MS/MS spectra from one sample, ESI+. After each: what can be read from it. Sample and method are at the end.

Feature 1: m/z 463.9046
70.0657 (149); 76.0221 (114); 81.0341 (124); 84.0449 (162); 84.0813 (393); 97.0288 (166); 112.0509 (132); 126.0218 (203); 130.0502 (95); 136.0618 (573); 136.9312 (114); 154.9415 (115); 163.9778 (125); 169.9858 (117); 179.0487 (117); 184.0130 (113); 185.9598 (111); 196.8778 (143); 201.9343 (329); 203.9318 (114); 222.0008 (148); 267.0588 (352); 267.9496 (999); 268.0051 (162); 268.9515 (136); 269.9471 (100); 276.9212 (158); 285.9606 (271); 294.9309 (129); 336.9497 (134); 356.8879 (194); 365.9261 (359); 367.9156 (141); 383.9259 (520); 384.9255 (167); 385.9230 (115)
Likely inorganic or metal-containing ion. Retention 0.4 min.

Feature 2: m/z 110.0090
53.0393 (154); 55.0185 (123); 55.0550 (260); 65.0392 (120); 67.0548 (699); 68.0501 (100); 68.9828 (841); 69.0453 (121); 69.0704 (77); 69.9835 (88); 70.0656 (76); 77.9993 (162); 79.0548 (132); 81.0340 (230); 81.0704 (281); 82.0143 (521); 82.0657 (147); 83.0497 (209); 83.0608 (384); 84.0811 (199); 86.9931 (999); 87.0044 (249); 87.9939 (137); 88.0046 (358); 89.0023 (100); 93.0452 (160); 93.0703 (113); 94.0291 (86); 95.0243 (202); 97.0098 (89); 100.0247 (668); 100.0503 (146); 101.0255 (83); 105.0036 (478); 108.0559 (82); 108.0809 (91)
Precursor loses CO to 82.0143. Retention 0.4 min.

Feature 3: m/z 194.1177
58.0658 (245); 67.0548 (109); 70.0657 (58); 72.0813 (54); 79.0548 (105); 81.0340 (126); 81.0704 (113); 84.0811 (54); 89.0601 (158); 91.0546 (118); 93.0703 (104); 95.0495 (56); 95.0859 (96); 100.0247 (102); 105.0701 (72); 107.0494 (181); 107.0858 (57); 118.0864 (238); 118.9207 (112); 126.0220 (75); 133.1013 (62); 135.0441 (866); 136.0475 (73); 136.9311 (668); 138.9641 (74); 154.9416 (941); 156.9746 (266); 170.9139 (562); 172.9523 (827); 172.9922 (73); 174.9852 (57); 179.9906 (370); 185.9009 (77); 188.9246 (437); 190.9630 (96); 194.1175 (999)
C11H16NO2+; most likely C11H15NO2 as [M+H]+. No structure assigned. Much of the strong signal is not assigned to this ion. Retention 0.5 min.

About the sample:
Species: Mus musculus
Mass spectrometer: Q Exactive
Extract: methanol-water (1:1)
Latitude and longitude as deposited: 35.19 N, 97.44 W
Method: C8 column, positive mode, Q Exactive
Material: heart slices
Title: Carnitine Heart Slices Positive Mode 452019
